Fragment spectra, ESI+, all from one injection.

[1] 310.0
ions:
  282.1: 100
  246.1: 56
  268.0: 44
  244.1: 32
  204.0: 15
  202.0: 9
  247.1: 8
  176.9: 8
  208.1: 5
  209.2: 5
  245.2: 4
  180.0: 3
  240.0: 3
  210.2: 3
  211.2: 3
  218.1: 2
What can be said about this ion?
Reads as inorganic or metal-containing ion. This scan alone may not settle the call. (p = 0.78). Eluted at 278 s. Energy setting: 35.

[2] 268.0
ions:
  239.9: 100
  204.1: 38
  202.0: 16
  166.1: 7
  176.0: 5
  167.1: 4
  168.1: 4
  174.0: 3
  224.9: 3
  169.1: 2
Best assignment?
Reads as inorganic or metal-containing ion. This scan alone may not settle the call. (p = 0.78). Eluted at 279 s. Energy setting: 35.

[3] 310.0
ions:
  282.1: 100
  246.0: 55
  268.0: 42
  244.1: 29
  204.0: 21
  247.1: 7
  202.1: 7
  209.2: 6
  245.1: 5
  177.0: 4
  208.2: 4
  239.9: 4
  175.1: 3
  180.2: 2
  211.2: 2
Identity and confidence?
Reads as inorganic or metal-containing ion. This scan alone may not settle the call. (p = 0.78). Eluted at 280 s. Energy setting: 35.

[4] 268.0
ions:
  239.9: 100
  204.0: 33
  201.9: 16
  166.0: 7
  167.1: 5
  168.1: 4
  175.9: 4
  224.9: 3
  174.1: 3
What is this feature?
Reads as inorganic or metal-containing ion. This scan alone may not settle the call. (p = 0.78). Eluted at 280 s. Energy setting: 35.

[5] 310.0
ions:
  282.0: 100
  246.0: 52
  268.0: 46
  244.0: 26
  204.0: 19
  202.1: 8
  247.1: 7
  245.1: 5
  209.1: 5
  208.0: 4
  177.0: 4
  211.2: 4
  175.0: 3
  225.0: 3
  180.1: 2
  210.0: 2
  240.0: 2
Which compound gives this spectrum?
Reads as inorganic or metal-containing ion. This scan alone may not settle the call. (p = 0.78). Eluted at 281 s. Energy setting: 35.

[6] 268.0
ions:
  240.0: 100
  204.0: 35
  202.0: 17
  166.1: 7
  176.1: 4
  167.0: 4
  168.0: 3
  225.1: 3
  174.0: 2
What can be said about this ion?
Reads as inorganic or metal-containing ion. This scan alone may not settle the call. (p = 0.78). Eluted at 282 s. Energy setting: 35.

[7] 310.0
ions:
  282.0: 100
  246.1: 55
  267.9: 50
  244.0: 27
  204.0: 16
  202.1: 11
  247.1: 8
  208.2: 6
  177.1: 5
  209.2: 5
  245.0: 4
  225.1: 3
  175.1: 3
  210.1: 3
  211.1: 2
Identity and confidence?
Reads as inorganic or metal-containing ion. This scan alone may not settle the call. (p = 0.78). Eluted at 283 s. Energy setting: 35.

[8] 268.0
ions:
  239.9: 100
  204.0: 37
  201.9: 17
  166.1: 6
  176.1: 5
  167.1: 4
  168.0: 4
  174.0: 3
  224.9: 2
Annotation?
Reads as inorganic or metal-containing ion. This scan alone may not settle the call. (p = 0.78). Eluted at 284 s. Energy setting: 35.

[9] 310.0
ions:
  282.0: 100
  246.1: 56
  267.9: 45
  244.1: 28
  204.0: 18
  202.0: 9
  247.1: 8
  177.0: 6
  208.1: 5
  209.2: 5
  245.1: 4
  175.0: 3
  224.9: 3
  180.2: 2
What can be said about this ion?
Reads as inorganic or metal-containing ion. This scan alone may not settle the call. (p = 0.78). Eluted at 285 s. Energy setting: 35.

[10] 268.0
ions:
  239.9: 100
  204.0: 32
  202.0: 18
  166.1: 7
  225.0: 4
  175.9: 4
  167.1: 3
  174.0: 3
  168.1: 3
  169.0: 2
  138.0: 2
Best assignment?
Reads as inorganic or metal-containing ion. (p = 0.80). Eluted at 285 s. Energy setting: 35.

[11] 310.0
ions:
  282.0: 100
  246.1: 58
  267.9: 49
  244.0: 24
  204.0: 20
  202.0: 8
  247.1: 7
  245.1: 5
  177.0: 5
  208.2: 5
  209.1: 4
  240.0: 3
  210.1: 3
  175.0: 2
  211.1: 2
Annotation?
Reads as inorganic or metal-containing ion. This scan alone may not settle the call. (p = 0.78). Eluted at 287 s. Energy setting: 35.

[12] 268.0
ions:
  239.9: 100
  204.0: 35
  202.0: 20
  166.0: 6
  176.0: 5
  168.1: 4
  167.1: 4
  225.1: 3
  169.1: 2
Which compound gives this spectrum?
Reads as inorganic or metal-containing ion. This scan alone may not settle the call. (p = 0.78). Eluted at 287 s. Energy setting: 35.

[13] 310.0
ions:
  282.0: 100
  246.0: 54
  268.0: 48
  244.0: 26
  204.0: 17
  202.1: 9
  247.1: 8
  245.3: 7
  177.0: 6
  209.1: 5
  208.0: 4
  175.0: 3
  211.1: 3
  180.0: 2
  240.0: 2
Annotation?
Reads as inorganic or metal-containing ion. This scan alone may not settle the call. (p = 0.78). Eluted at 288 s. Energy setting: 35.

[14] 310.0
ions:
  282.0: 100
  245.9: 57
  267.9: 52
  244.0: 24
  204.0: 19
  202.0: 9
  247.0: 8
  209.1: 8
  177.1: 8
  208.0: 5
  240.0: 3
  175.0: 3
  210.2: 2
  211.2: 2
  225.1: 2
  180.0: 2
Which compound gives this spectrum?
Reads as inorganic or metal-containing ion. This scan alone may not settle the call. (p = 0.78). Eluted at 290 s. Energy setting: 35.

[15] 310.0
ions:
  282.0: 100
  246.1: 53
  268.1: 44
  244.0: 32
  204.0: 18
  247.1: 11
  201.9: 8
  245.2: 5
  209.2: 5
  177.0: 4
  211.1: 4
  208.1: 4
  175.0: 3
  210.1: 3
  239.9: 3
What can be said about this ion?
Reads as inorganic or metal-containing ion. This scan alone may not settle the call. (p = 0.78). Eluted at 292 s. Energy setting: 35.

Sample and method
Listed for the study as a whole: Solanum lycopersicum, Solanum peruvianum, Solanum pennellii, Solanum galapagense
MS platform: LTQ-FT (Thermo Fisher Scientific)
Sample: organism: Solanum pimpinellifolium; tissue: fruit; cultivar: LA1589
Data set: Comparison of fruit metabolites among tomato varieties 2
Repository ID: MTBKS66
